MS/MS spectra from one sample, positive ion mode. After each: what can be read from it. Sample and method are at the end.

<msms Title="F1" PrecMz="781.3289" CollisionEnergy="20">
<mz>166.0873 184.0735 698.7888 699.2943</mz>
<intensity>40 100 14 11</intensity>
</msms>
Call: Likely multiply charged ion. Another ion of the same compound would help confirm this. Estimated probability 0.90. Eluted at 534 s.

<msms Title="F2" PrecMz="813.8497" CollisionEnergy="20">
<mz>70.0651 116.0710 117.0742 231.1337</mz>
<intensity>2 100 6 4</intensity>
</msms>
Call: Likely multiply charged ion. Another ion of the same compound would help confirm this. Estimated probability 0.90. Eluted at 540 s.

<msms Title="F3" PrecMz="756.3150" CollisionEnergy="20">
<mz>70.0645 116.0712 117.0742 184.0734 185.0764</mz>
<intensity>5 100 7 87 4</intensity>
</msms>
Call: Likely multiply charged ion. Another ion of the same compound would help confirm this. Estimated probability 0.90. The spectrum may be mixed. Eluted at 540 s.

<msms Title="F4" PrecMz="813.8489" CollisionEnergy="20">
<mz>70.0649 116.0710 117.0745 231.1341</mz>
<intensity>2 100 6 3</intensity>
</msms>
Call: Likely multiply charged ion. Another ion of the same compound would help confirm this. Estimated probability 0.90. Eluted at 541 s.

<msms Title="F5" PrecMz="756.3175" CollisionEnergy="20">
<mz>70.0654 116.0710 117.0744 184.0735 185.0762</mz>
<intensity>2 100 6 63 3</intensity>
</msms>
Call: Likely multiply charged ion. Another ion of the same compound would help confirm this. Estimated probability 0.90. Eluted at 541 s.

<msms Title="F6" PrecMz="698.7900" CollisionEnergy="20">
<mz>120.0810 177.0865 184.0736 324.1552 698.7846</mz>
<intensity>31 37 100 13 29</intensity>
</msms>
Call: Likely multiply charged ion. Another ion of the same compound would help confirm this. Estimated probability 0.90. Eluted at 545 s.

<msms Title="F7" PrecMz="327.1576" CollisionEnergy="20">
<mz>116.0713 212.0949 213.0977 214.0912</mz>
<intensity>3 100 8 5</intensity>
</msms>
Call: Candidate ion formulas, none certain: C12H27N2O6S+ (100% of fragment height). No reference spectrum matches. Eluted at 546 s.

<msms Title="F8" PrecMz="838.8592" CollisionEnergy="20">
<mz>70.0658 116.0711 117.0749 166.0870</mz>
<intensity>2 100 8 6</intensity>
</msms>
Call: Likely multiply charged ion. Another ion of the same compound would help confirm this. Estimated probability 0.90. Eluted at 546 s.

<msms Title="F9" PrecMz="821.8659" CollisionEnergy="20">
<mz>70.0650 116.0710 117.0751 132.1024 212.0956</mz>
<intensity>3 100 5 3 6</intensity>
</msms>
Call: Likely multiply charged ion. Another ion of the same compound would help confirm this. Estimated probability 0.90. The spectrum may be mixed. Eluted at 551 s.

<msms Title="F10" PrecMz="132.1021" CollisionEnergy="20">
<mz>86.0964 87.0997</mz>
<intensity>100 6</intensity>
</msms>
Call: Tentatively Leucine, CC(C)CC(N)C(=O)O or a related isomer (C6H13NO2, [M+H]+). Class: Carboxylic acids and derivatives. Estimated probability 0.56. Eluted at 552 s.
Annotated peaks: 86.0964 C5H12N+
Possible structures for C6H13NO2 [M+H]+ (probability): Leucine, CC(C)CC(N)C(=O)O: 56%; Isoleucine, CCC(C)C(N)C(=O)O: 8%; none of these: 36%

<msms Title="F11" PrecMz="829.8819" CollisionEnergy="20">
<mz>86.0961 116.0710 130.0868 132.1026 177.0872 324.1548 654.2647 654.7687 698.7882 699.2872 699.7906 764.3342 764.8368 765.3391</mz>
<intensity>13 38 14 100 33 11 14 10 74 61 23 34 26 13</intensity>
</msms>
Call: Likely multiply charged ion. Another ion of the same compound would help confirm this. Estimated probability 0.90. Eluted at 553 s.

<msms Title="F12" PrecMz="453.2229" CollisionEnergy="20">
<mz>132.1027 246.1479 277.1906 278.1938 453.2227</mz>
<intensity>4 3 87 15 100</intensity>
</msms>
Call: Ion C22H33N2O8+, likely [M+H]+ of C22H32N2O8; structure open. Estimated probability 0.79. Eluted at 557 s.
Annotated peaks: 132.1027 C6H14NO2+; 277.1906 C16H25N2O2+; 453.2227 C22H33N2O8+ precursor
Possible structures for C22H32N2O8 [M+H]+ (probability): CNCCCC(C#N)(c1ccc(OC2OC(C(=O)O)C(O)C(O)C2O)c(OC)c1)C(C)C (in silico): 14%; CNCCCC(C#N)(c1ccc(OC)c(OC2OC(C(=O)O)C(O)C(O)C2O)c1)C(C)C (in silico): 3%; none of these: 83%

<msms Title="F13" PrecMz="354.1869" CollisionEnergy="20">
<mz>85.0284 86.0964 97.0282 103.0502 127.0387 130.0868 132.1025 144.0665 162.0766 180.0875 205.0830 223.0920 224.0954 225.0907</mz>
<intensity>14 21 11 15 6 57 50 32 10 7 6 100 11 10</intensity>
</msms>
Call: Small ions: 86.0964 C5H12N+. Candidate ion formulas, none certain: C13H28N3O8+ (88% of fragment height). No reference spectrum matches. Eluted at 562 s.

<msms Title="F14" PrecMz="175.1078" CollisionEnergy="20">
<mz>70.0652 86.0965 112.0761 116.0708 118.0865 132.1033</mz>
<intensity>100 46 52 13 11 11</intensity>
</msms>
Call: Ion C7H15N2O3+, likely [M+H]+ of C7H14N2O3; structure open. Class: Carboxylic acids and derivatives. Estimated probability 0.90. Eluted at 562 s.
Annotated peaks: 70.0652 C4H8N+; 86.0965 C5H12N+; 112.0761 C6H10NO+; 116.0708 C5H10NO2+; 118.0865 C5H12NO2+; 132.1033 C6H14NO2+

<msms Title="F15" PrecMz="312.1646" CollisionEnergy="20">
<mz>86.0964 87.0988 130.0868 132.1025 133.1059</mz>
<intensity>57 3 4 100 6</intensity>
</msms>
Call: Neutral losses: C6H12O6 to 132.1025. Small ions: 86.0964 C5H12N+. Candidate ion formulas, none certain: C12H26NO8+ (82% of fragment height); C16H26NO3S+ (93% of fragment height). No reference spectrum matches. Eluted at 563 s.

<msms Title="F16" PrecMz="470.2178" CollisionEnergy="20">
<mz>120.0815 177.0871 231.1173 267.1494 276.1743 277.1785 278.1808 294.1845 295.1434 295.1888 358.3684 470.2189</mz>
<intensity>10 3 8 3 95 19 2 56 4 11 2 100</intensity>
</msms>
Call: Ion C26H32NO7+, likely [M+H]+ of C26H31NO7; structure open. Estimated probability 0.89. Eluted at 571 s.
Annotated peaks: 120.0815 C8H10N+; 231.1173 C18H15+; 276.1743 C20H22N+; 294.1845 C20H24NO+; 470.2189 C26H32NO7+ precursor
Possible structures for C26H31NO7 [M+H]+ (probability): CN(C)CCC=C1c2ccccc2CC(OC2OC(C(=O)O)C(O)C(O)C2O)c2ccccc21 (in silico): 18%; C[N+](C)(CCC=C1c2ccccc2CC(O)c2ccccc21)C1OC(C(=O)[O-])C(O)C(O)C1O: 9%; none of these: 73%

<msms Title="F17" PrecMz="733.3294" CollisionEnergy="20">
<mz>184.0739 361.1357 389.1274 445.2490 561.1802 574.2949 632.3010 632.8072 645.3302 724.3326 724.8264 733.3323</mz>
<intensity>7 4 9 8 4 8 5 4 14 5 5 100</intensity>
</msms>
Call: Likely multiply charged ion. Another ion of the same compound would help confirm this. Estimated probability 0.90. Eluted at 586 s.

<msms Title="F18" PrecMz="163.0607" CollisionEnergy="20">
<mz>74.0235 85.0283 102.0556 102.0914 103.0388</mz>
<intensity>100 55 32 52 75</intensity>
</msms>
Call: Ion formula C6H11O5+; adduct and structure open. Another ion of the same compound would help confirm this. Eluted at 588 s.

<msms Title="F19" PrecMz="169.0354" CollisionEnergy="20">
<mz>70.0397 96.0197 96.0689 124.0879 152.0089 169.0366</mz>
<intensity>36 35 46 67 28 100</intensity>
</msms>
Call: Best ion formula, uncertain: C5H5N4O3+. Eluted at 592 s.

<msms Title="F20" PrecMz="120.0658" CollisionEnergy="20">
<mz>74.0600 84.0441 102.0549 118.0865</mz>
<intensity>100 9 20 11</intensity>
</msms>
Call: [M+H]+ of C4H9NO3; best candidate, uncertain: threonine, CC(O)C(N)C(=O)O. Class: Carboxylic acids and derivatives. Estimated probability 0.64. Eluted at 594 s.
Annotated peaks: 74.0600 C3H8NO+; 84.0441 C4H6NO+; 102.0549 C4H8NO2+
Possible structures for C4H9NO3 [M+H]+ (probability): threonine, CC(O)C(N)C(=O)O: 64%; none of these: 36%

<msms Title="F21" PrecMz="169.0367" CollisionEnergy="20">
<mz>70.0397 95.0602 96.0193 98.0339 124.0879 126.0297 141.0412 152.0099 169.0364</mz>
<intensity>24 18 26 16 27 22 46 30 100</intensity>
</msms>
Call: [M+H]+ of C5H4N4O3, probably Uric acid, O=c1[nH]c(=O)c2[nH]c(O)nc2[nH]1. Class: Imidazopyrimidines. Estimated probability 0.85. Eluted at 594 s.
Annotated peaks: 96.0193 C3H2N3O+; 98.0339 C3H4N3O+; 126.0297 C4H4N3O2+; 141.0412 C4H5N4O2+; 169.0364 C5H5N4O3+ precursor
Possible structures for C5H4N4O3 [M+H]+ (probability): Uric acid, O=c1[nH]c(=O)c2[nH]c(O)nc2[nH]1: 85%; 2,4-dihydro-1H-pyrazolo[4,3-d]pyrimidine-3,5,7-trione, O=c1[nH]c(=O)c2[nH][nH]c(=O)c2[nH]1: 4%; none of these: 11%

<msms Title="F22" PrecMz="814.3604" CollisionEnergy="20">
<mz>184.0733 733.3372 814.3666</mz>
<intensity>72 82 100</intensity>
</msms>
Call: Likely multiply charged ion. Another ion of the same compound would help confirm this. Estimated probability 0.90. Eluted at 601 s.

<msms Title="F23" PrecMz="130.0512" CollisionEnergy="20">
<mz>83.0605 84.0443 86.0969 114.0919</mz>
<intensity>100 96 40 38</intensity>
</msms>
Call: Best ion formula, uncertain: C5H8NO3+. Some main peaks are unassigned, so the spectrum may be mixed. Eluted at 602 s.

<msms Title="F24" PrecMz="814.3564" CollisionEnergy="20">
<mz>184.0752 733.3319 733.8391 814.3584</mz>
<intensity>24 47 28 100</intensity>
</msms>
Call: Likely multiply charged ion. Another ion of the same compound would help confirm this. Estimated probability 0.90. Eluted at 603 s.

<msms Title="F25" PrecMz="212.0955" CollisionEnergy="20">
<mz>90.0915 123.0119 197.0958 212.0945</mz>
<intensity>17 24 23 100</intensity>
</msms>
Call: Ion formula C7H18NO4S+; adduct and structure open. Class: Organic sulfonic acids and derivatives. A better scan would help confirm this. Estimated probability 0.98. Eluted at 612 s.
Annotated peaks: 90.0915 C4H12NO+; 123.0119 C3H7O3S+; 212.0945 C7H18NO4S+ precursor
Possible structures for C7H17NO4S [M+H]+ (probability): C[N+](C)(CCO)CCCS(=O)(=O)[O-]: 30%; none of these: 70%

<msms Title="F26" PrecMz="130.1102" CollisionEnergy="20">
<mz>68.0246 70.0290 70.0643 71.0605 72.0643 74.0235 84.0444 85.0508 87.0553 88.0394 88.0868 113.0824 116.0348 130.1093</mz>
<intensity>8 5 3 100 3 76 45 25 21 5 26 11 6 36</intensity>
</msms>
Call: Ion C4H12N5+, likely [M+H]+ of C4H11N5; structure open. Class: Organonitrogen compounds. Estimated probability 0.85. Eluted at 632 s.
Annotated peaks: 71.0605 C3H7N2+; 88.0868 C3H10N3+; 113.0824 C4H9N4+; 130.1093 C4H12N5+ precursor

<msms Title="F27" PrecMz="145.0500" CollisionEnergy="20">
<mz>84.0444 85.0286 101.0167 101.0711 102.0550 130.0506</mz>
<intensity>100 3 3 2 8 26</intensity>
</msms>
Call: Candidate ion formulas, none certain: C7H5N4+ (40% of fragment height). If right, neutral C7H4N4, [M+H]+. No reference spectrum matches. Eluted at 642 s.

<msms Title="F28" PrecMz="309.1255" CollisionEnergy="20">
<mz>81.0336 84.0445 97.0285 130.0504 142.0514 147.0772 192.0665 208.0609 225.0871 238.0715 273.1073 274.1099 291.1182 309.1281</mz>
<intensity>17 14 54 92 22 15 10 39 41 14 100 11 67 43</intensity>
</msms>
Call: Ion C11H21N2O8+, likely [M+H]+ of C11H20N2O8; structure open. Estimated probability 0.73. Eluted at 659 s.
Annotated peaks: 81.0336 C5H5O+; 84.0445 C4H6NO+; 97.0285 C5H5O2+; 130.0504 C5H8NO3+; 142.0514 C6H8NO3+; 147.0772 C5H11N2O3+; 192.0665 C10H10NO3+; 208.0609 C10H10NO4+; 225.0871 C10H13N2O4+; 238.0715 C11H12NO5+; 273.1073 C11H17N2O6+; 291.1182 C11H19N2O7+; 309.1281 C11H21N2O8+ precursor

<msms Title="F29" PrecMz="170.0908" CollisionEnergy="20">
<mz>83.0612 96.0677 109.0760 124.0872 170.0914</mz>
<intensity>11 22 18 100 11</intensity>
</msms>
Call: [M+H]+ of C7H11N3O2, probably 1-Methyl-L-histidine, Cn1cnc(CC(N)C(=O)O)c1. Class: Carboxylic acids and derivatives. Estimated probability 0.73. Eluted at 663 s.
Annotated peaks: 83.0612 C4H7N2+ from *c1cn(C)cn1; 109.0760 C6H9N2+; 124.0872 C6H10N3+; 170.0914 C7H12N3O2+ precursor
Possible structures for C7H11N3O2 [M+H]+ (probability): 1-Methyl-L-histidine, Cn1cnc(CC(N)C(=O)O)c1: 73%; 3-methylhistidine, Cn1cncc1CC(N)C(=O)O: 4%; 2-amino-3-(2-methyl-1H-imidazol-5-yl)propanoic acid, Cc1ncc(CC(N)C(=O)O)[nH]1: 3%; none of these: 20%

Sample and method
Species: Homo sapiens
Mass spectrometer: Bruker Impact II QqTOF
Method: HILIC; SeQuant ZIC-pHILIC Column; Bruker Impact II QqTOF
Clinical group: compensated NAFLD-related cirrhosis
Material: serum
This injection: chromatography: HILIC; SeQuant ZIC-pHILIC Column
Dataset: Cirrhosis-related metabolomics study
Accession: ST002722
